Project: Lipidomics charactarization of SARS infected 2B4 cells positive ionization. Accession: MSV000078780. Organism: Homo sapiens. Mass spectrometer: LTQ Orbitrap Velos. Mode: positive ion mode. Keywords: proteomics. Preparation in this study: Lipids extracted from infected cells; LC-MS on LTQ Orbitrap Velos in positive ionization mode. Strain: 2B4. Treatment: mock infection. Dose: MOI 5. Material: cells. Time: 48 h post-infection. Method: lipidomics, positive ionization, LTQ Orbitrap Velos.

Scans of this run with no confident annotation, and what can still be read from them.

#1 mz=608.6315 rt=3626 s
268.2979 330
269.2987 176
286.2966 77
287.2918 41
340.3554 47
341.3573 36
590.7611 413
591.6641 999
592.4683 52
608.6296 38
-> Best ion formula, uncertain: C40H82NO2+. Some main peaks are unassigned, so the spectrum may be mixed.

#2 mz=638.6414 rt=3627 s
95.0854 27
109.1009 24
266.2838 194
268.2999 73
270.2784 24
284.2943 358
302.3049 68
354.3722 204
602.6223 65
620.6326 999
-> Losses from the precursor: H2O to 620.6326. Likely the lipid Cer 41:0;O2 (C41H83NO3, [M+H]+). (p = 0.82)

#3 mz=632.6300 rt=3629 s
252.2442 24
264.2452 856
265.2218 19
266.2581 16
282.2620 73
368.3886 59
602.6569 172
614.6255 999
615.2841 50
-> Best ion formula, uncertain: C42H82NO2+. This scan alone may not settle the call.

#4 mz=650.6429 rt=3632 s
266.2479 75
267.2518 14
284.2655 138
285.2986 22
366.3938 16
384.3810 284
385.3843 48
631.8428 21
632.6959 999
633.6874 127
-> Best ion formula, uncertain: C42H84NO3+.

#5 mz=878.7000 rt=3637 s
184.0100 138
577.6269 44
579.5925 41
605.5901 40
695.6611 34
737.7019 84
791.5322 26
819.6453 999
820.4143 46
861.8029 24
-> Best ion formula, uncertain: C52H97NO7P+. This scan alone may not settle the call. (p = 0.55)

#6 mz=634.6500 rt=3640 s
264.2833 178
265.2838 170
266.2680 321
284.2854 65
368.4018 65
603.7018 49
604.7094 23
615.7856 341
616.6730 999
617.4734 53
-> Composition C42H84NO2+; not identified further. This scan alone may not settle the call. Some main peaks are unassigned, so the spectrum may be mixed.

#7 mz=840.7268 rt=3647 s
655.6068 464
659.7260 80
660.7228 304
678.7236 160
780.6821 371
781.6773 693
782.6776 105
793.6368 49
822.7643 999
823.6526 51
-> Composition C50H98NO8+; not identified further. This scan alone may not settle the call.

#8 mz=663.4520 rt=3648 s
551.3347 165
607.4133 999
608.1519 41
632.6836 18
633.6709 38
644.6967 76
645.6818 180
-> Composition C42H64O4P+; not identified further. This scan alone may not settle the call. Some main peaks are unassigned, so the spectrum may be mixed.

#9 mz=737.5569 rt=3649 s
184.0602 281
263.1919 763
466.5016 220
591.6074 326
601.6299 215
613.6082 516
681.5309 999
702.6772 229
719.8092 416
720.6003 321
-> Best ion formula, uncertain: C42H78N2O6P+. This scan alone may not settle the call.

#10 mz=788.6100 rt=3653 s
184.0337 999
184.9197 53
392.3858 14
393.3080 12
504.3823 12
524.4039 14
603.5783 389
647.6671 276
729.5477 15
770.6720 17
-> Best ion formula, uncertain: C44H87NO8P+.

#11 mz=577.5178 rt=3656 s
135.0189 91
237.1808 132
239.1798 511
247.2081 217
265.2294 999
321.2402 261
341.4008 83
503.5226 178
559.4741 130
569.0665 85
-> Composition C37H69O4+; not identified further. This scan alone may not settle the call.

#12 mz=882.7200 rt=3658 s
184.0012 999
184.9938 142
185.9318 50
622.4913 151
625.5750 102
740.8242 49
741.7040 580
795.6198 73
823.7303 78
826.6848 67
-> Losses from the precursor: C2H8NO4P to 741.7040. Tentatively the lipid PC O-44:4 (C52H98NO7P, [M+H]+). What was isolated is the M+2 isotope of that ion. (p = 0.65)

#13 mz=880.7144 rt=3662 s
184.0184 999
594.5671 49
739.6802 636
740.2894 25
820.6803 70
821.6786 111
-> Best ion formula, uncertain: C52H99NO7P+. This scan alone may not settle the call.

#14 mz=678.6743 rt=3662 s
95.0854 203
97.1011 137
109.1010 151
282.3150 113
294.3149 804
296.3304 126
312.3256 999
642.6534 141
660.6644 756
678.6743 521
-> Losses from the precursor: H2O to 660.6644, 2 H2O to 642.6534. Tentatively the lipid Cer 44:1;O2 (C44H87NO3, [M+H]+). (p = 0.64)

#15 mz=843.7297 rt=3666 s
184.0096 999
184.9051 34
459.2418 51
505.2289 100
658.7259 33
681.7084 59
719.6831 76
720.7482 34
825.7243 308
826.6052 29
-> Best ion formula, uncertain: C49H100N2O6P+. This scan alone may not settle the call.

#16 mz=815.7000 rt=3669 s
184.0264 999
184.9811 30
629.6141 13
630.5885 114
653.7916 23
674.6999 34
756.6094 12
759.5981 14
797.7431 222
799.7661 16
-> Best ion formula, uncertain: C47H96N2O6P+. This scan alone may not settle the call.

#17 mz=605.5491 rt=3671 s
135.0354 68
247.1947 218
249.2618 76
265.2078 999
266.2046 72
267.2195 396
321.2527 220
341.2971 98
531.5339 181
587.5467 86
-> Composition C39H73O4+; not identified further. This scan alone may not settle the call.

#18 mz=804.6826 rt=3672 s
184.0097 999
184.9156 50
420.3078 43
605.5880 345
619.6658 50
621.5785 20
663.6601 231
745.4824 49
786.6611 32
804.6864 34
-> Best ion formula, uncertain: C46H95NO7P+. This scan alone may not settle the call. Some main peaks are unassigned, so the spectrum may be mixed.

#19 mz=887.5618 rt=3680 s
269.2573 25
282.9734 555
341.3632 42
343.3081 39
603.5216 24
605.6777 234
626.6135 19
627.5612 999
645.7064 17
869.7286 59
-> Tentatively the lipid PI 38:4 (C47H83O13P, [M+H]+). This scan alone may not settle the call. (p = 0.67)

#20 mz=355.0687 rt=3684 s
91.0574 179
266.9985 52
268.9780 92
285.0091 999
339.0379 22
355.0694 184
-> Reads as siloxane background ion. (p = 0.95)

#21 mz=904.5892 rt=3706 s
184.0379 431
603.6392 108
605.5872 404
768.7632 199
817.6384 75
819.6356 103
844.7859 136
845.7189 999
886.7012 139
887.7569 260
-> Best ion formula, uncertain: C47H87NO13P+. Some main peaks are unassigned, so the spectrum may be mixed.

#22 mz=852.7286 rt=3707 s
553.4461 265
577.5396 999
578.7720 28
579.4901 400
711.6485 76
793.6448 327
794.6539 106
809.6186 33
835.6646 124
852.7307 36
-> Best ion formula, uncertain: C51H98NO8+. This scan alone may not settle the call. (p = 0.90)

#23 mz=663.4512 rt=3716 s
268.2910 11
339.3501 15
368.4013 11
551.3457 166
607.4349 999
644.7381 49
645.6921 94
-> Composition C42H64O4P+; not identified further. This scan alone may not settle the call. Some main peaks are unassigned, so the spectrum may be mixed.

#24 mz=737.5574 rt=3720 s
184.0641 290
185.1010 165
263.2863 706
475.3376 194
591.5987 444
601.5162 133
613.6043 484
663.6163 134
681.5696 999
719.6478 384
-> Best ion formula, uncertain: C42H78N2O6P+. This scan alone may not settle the call.

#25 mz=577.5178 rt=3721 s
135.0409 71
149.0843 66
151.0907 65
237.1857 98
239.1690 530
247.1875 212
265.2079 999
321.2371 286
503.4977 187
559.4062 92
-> Best ion formula, uncertain: C37H69O4+. This scan alone may not settle the call. Some main peaks are unassigned, so the spectrum may be mixed.

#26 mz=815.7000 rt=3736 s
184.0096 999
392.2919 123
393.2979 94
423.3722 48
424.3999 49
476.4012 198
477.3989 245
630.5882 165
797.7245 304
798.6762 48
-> Best ion formula, uncertain: C47H96N2O6P+. This scan alone may not settle the call. Some main peaks are unassigned, so the spectrum may be mixed.

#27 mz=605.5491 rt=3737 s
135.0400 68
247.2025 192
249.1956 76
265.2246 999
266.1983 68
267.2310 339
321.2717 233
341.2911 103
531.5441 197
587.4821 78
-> Composition C39H73O4+; not identified further. This scan alone may not settle the call.

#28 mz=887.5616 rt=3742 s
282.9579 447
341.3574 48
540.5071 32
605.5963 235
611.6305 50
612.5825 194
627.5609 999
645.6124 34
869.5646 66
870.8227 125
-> C45H85NaO13P+; most likely C45H85O13P as [M+Na]+. No structure assigned. This scan alone may not settle the call. (p = 0.86)

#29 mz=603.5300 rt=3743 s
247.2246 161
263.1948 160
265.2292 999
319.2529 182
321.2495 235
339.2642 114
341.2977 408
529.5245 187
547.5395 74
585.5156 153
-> Composition C39H71O4+; not identified further. This scan alone may not settle the call. Some main peaks are unassigned, so the spectrum may be mixed.

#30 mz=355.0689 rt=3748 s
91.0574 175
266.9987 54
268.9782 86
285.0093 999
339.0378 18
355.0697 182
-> Reads as siloxane background ion. (p = 0.95)

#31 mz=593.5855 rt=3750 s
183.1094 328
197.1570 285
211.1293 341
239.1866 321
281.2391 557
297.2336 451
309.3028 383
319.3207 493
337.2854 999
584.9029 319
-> Best ion formula, uncertain: C39H77O3+. Another ion of the same compound would help confirm this. Some main peaks are unassigned, so the spectrum may be mixed.

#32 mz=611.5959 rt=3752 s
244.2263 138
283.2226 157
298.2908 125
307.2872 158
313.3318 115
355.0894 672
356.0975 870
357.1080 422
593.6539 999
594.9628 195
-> Best ion formula, uncertain: C39H79O4+. This scan alone may not settle the call. Some main peaks are unassigned, so the spectrum may be mixed.

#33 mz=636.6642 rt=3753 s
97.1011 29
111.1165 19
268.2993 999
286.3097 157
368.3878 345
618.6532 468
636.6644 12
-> Losses from the precursor: H2O to 618.6532. [M+H]+ of C42H85NO2; a weak lead is N-[(2S,3R)-3-hydroxyoctadecan-2-yl]tetracosanamide, CCCCCCCCCCCCCCCCCCCCCCCC(=O)NC(C)C(O)CCCCCCCCCCCCCCC or something close to it. (p = 0.53).
Candidates for C42H85NO2 [M+H]+, with the chance of each: N-[(2S,3R)-3-hydroxyoctadecan-2-yl]tetracosanamide, CCCCCCCCCCCCCCCCCCCCCCCC(=O)NC(C)C(O)CCCCCCCCCCCCCCC, p=53%; N-(1-hydroxyoctadecan-2-yl)tetracosanamide, CCCCCCCCCCCCCCCCCCCCCCCC(=O)NC(CO)CCCCCCCCCCCCCCCC, p=5%; not listed, p=42%

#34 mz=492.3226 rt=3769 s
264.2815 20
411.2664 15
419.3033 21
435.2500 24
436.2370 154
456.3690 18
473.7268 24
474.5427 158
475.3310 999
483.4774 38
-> Best ion formula, uncertain: C28H47NO4P+. Another ion of the same compound would help confirm this. Some main peaks are unassigned, so the spectrum may be mixed.
